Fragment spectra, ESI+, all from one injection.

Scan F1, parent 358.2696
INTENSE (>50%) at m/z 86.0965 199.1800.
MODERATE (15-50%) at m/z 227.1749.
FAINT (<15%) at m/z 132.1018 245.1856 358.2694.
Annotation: C18H36N3O4+; most likely C18H35N3O4 as [M+H]+. No structure assigned. Confidence 0.99. Elutes at 8.6 min.
Ranked candidates for C18H35N3O4 [M+H]+: Leu-leu-leu, CC(C)CC(N)C(=O)NC(CC(C)C)C(=O)NC(CC(C)C)C(=O)O: 15%; Ile-Ile-Ile, CCC(C)C(N)C(=O)NC(C(=O)NC(C(=O)O)C(C)CC)C(C)CC: 4%; other: 81%

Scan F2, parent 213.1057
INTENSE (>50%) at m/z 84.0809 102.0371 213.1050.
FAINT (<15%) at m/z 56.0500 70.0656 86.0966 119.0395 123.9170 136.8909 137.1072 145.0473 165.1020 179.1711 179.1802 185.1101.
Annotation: C10H17N2OS+; most likely C10H16N2OS as [M+H]+. No structure assigned. Class: Carboxylic acids and derivatives. Confidence 0.71. Elutes at 8.7 min.

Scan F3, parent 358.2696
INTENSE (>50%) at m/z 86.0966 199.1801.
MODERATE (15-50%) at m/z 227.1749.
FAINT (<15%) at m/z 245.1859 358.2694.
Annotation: C18H36N3O4+; most likely C18H35N3O4 as [M+H]+. No structure assigned. Confidence 0.99. Elutes at 8.7 min.
Ranked candidates for C18H35N3O4 [M+H]+: Leu-leu-leu, CC(C)CC(N)C(=O)NC(CC(C)C)C(=O)NC(CC(C)C)C(=O)O: 15%; Ile-Ile-Ile, CCC(C)C(N)C(=O)NC(C(=O)NC(C(=O)O)C(C)CC)C(C)CC: 4%; other: 81%

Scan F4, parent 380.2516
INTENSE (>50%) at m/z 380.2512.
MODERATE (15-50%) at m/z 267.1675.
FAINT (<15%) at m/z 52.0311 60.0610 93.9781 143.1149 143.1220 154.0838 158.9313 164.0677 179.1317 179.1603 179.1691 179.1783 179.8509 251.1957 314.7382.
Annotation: [M+Na]+ of C18H35N3O4; a weak lead is Leu-Leu-Ile, CCC(C)C(NC(=O)C(CC(C)C)NC(=O)C(N)CC(C)C)C(=O)O or something close to it. Another ion of the same compound would help confirm this. Confidence 0.51. Elutes at 8.7 min.

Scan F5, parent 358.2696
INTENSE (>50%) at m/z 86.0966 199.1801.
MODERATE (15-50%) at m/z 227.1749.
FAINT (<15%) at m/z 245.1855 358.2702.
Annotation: C18H36N3O4+; most likely C18H35N3O4 as [M+H]+. No structure assigned. Confidence 0.99. Elutes at 8.7 min.
Ranked candidates for C18H35N3O4 [M+H]+: Leu-leu-leu, CC(C)CC(N)C(=O)NC(CC(C)C)C(=O)NC(CC(C)C)C(=O)O: 15%; Ile-Ile-Ile, CCC(C)C(N)C(=O)NC(C(=O)NC(C(=O)O)C(C)CC)C(C)CC: 4%; other: 81%

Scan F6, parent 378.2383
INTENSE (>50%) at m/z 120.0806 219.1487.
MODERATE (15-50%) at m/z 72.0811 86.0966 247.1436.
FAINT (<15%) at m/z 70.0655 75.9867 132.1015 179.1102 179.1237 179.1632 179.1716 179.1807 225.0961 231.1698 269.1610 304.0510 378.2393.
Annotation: Fragments: 247.1436 C14H19N2O2+, 219.1487 C13H19N2O+, 120.0806 C8H10N+. [M+H]+ of C20H31N3O4; a weak lead is Phe-Leu-Val, CC(C)CC(NC(=O)C(N)Cc1ccccc1)C(=O)NC(C(=O)O)C(C)C or something close to it. Class: Polypeptides. Confidence 0.53. Elutes at 8.7 min.

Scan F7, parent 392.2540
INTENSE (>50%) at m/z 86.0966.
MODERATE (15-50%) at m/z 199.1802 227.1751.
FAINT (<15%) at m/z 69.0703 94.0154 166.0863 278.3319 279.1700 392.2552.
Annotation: [M+H]+ of C21H33N3O4; a weak lead is Leu-Leu-Phe, CC(C)CC(N)C(=O)NC(CC(C)C)C(=O)NC(Cc1ccccc1)C(=O)O or something close to it. Class: Polypeptides. Confidence 0.52. Elutes at 8.8 min.
Ranked candidates for C21H33N3O4 [M+H]+: Leu-Leu-Phe, CC(C)CC(N)C(=O)NC(CC(C)C)C(=O)NC(Cc1ccccc1)C(=O)O: 21%; Ile-Leu-Phe, CCC(C)C(N)C(=O)NC(CC(C)C)C(=O)NC(Cc1ccccc1)C(=O)O: 5%; Leu-Ile-Phe, CCC(C)C(NC(=O)C(N)CC(C)C)C(=O)NC(Cc1ccccc1)C(=O)O: 5%; Ile-Ile-Phe, CCC(C)C(N)C(=O)NC(C(=O)NC(Cc1ccccc1)C(=O)O)C(C)CC: 4%; other: 65%

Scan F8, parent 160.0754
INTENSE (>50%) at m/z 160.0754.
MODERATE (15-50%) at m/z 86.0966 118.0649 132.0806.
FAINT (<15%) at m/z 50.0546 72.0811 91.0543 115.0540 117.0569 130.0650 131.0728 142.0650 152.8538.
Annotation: Precursor loses H2O to 142.0650, CO to 132.0806, CH2O to 130.0650, C2H2O to 118.0649. Tentatively Indole-3-acetaldehyde, O=CCc1c[nH]c2ccccc12 (C10H9NO, [M+H]+). Confidence 0.53. Elutes at 8.8 min.
Ranked candidates for C10H9NO [M+H]+: Indole-3-acetaldehyde, O=CCc1c[nH]c2ccccc12: 53%; other: 47%

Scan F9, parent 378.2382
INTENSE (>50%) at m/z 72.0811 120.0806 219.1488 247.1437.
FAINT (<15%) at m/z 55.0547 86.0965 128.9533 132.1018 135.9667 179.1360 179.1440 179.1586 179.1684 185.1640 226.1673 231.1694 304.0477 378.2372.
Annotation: [M+H]+ of C20H31N3O4; a weak lead is Phe-Leu-Val, CC(C)CC(NC(=O)C(N)Cc1ccccc1)C(=O)NC(C(=O)O)C(C)C or something close to it. Class: Polypeptides. Confidence 0.53. Elutes at 8.8 min.

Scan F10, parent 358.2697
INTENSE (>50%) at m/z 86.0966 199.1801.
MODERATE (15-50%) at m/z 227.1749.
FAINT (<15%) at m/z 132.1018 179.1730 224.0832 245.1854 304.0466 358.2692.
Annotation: C18H36N3O4+; most likely C18H35N3O4 as [M+H]+. No structure assigned. Confidence 0.98. Elutes at 8.8 min.
Ranked candidates for C18H35N3O4 [M+H]+: Leu-leu-leu, CC(C)CC(N)C(=O)NC(CC(C)C)C(=O)NC(CC(C)C)C(=O)O: 15%; Ile-Ile-Ile, CCC(C)C(N)C(=O)NC(C(=O)NC(C(=O)O)C(C)CC)C(C)CC: 4%; other: 81%

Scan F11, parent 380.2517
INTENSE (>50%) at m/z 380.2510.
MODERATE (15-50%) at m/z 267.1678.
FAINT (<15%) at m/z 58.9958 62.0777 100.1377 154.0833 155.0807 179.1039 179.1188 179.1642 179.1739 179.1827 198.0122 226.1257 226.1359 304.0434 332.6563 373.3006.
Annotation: Composition C18H35N3NaO4+; not identified further. Another ion of the same compound would help confirm this. Elutes at 8.9 min.

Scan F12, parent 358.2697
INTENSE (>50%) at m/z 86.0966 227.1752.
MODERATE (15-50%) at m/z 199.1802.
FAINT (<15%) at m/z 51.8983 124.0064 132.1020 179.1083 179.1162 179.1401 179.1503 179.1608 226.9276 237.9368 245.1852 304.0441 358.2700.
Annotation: C18H36N3O4+; most likely C18H35N3O4 as [M+H]+. No structure assigned. Confidence 0.96. Elutes at 8.9 min.
Ranked candidates for C18H35N3O4 [M+H]+: Leu-leu-leu, CC(C)CC(N)C(=O)NC(CC(C)C)C(=O)NC(CC(C)C)C(=O)O: 15%; Ile-Ile-Ile, CCC(C)C(N)C(=O)NC(C(=O)NC(C(=O)O)C(C)CC)C(C)CC: 4%; other: 81%

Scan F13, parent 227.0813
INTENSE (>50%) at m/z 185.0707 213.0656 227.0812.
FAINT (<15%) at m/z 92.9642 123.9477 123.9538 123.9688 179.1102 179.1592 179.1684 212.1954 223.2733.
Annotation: Precursor loses C2H2O to 185.0707. C13H11N2O2+; most likely C13H10N2O2 as [M+H]+. No structure assigned. Confidence 0.85. Elutes at 8.9 min.
Ranked candidates for C13H10N2O2 [M+H]+: methyl 9H-pyrido[3,4-b]indole-3-carboxylate, COC(=O)c1cc2c(cn1)[nH]c1ccccc12: 49%; COC(=O)c1nccc2c1[nH]c1ccccc12: 16%; other: 35%

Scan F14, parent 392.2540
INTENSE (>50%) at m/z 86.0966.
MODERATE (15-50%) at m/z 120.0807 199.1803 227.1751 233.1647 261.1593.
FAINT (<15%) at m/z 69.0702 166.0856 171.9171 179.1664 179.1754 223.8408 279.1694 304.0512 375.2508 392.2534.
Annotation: [M+H]+ of C21H33N3O4; a weak lead is Leu-Ile-Phe, CCC(C)C(NC(=O)C(N)CC(C)C)C(=O)NC(Cc1ccccc1)C(=O)O or something close to it. Class: Polypeptides. Confidence 0.52. Elutes at 9.0 min.
Ranked candidates for C21H33N3O4 [M+H]+: Leu-Leu-Phe, CC(C)CC(N)C(=O)NC(CC(C)C)C(=O)NC(Cc1ccccc1)C(=O)O: 14%; Ile-Leu-Phe, CCC(C)C(N)C(=O)NC(CC(C)C)C(=O)NC(Cc1ccccc1)C(=O)O: 5%; Ile-Ile-Phe, CCC(C)C(N)C(=O)NC(C(=O)NC(Cc1ccccc1)C(=O)O)C(C)CC: 4%; Leu-Ile-Phe, CCC(C)C(NC(=O)C(N)CC(C)C)C(=O)NC(Cc1ccccc1)C(=O)O: 3%; other: 74%

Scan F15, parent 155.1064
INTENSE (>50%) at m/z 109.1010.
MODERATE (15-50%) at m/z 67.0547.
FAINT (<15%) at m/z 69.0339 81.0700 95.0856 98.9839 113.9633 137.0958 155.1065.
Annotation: Precursor loses CH2O2 to 109.1010, C2H4O2 to 95.0856. C9H15O2+; most likely C9H14O2 as [M+H]+. No structure assigned. Confidence 0.90. Elutes at 9.0 min.

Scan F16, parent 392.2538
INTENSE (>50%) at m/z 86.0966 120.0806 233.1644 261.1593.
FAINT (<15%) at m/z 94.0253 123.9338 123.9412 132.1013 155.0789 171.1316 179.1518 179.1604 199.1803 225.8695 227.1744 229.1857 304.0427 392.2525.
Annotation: [M+H]+ of C21H33N3O4; a weak lead is Phe-Leu-Ile, CCC(C)C(NC(=O)C(CC(C)C)NC(=O)C(N)Cc1ccccc1)C(=O)O or something close to it. Class: Polypeptides. Confidence 0.52. Elutes at 9.1 min.

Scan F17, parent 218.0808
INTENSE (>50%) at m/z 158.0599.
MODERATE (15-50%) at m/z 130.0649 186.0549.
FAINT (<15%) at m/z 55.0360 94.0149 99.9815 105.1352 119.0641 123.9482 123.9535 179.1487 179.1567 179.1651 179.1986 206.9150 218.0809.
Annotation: Precursor loses CH4O to 186.0549, C2H4O2 to 158.0599. C12H12NO3+; most likely C12H11NO3 as [M+H]+. No structure assigned. Confidence 0.80. Elutes at 9.1 min.

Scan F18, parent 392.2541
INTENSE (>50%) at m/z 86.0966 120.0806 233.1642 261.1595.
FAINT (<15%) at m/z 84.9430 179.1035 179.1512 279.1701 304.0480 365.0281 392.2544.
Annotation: [M+H]+ of C21H33N3O4; a weak lead is Phe-Leu-Ile, CCC(C)C(NC(=O)C(CC(C)C)NC(=O)C(N)Cc1ccccc1)C(=O)O or something close to it. Class: Polypeptides. Confidence 0.52. Elutes at 9.1 min.

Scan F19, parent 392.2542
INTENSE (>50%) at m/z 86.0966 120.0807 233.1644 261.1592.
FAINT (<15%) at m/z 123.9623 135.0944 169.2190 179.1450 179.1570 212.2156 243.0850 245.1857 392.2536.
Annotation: Assigned ions: 233.1644 C14H21N2O+, 120.0807 C8H10N+, 86.0966 C5H12N+. [M+H]+ of C21H33N3O4; a weak lead is Phe-Leu-Ile, CCC(C)C(NC(=O)C(CC(C)C)NC(=O)C(N)Cc1ccccc1)C(=O)O or something close to it. Class: Polypeptides. Confidence 0.52. Elutes at 9.2 min.

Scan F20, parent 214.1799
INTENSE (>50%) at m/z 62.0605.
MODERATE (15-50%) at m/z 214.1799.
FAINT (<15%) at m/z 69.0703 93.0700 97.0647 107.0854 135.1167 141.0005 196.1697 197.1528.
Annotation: Composition C12H24NO2+; not identified further. Class: Organonitrogen compounds. Confidence 1.00. Elutes at 9.2 min.

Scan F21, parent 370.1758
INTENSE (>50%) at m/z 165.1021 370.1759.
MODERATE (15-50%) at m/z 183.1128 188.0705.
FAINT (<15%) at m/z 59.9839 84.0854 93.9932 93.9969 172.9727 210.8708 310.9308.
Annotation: Low-mass fragments fit 165.1021 C9H13N2O+. Tentative formulas, best first: C20H24N3O4+ 0.38. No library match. Elutes at 9.2 min.

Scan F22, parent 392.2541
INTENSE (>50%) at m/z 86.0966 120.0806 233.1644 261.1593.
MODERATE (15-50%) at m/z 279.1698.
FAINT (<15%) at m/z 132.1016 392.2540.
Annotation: [M+H]+ of C21H33N3O4; a weak lead is Phe-Leu-Ile, CCC(C)C(NC(=O)C(CC(C)C)NC(=O)C(N)Cc1ccccc1)C(=O)O or something close to it. Class: Polypeptides. Confidence 0.52. Elutes at 9.2 min.

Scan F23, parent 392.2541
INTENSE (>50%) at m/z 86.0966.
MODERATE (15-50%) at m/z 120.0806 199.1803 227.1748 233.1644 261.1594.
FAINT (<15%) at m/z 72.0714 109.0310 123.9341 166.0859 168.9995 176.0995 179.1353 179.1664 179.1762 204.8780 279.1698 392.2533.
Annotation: [M+H]+ of C21H33N3O4; a weak lead is Leu-Ile-Phe, CCC(C)C(NC(=O)C(N)CC(C)C)C(=O)NC(Cc1ccccc1)C(=O)O or something close to it. Class: Polypeptides. Confidence 0.52. Elutes at 9.2 min.
Ranked candidates for C21H33N3O4 [M+H]+: Leu-Leu-Phe, CC(C)CC(N)C(=O)NC(CC(C)C)C(=O)NC(Cc1ccccc1)C(=O)O: 14%; Ile-Leu-Phe, CCC(C)C(N)C(=O)NC(CC(C)C)C(=O)NC(Cc1ccccc1)C(=O)O: 5%; Ile-Ile-Phe, CCC(C)C(N)C(=O)NC(C(=O)NC(Cc1ccccc1)C(=O)O)C(C)CC: 4%; Leu-Ile-Phe, CCC(C)C(NC(=O)C(N)CC(C)C)C(=O)NC(Cc1ccccc1)C(=O)O: 3%; other: 74%

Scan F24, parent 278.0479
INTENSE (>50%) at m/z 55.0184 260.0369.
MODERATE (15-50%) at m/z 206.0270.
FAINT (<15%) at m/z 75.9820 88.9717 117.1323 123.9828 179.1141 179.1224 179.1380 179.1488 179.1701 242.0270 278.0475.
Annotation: Precursor loses H2O to 260.0369. Ion formula probably C13H12NO4S+. Confidence 0.58. Elutes at 9.3 min.
Ranked candidates for C13H11NO4S [M+H]+: O=C(O)CCN1C(=O)SC(=Cc2ccccc2)C1=O: 10%; other: 90%

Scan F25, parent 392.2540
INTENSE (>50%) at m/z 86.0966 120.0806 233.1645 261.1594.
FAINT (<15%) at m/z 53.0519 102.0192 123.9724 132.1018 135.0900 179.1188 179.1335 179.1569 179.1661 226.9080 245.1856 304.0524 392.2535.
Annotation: [M+H]+ of C21H33N3O4; a weak lead is Phe-Leu-Ile, CCC(C)C(NC(=O)C(CC(C)C)NC(=O)C(N)Cc1ccccc1)C(=O)O or something close to it. Class: Polypeptides. Confidence 0.52. Elutes at 9.3 min.

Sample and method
Method: positive ionization, MS/MS, C18 HPLC-HRMS
Run type: pooled QC
Project: Comparative metabolomics with Metaboseek reveals functions of peroxisomal alpha-oxidation in C. elegans
Accession: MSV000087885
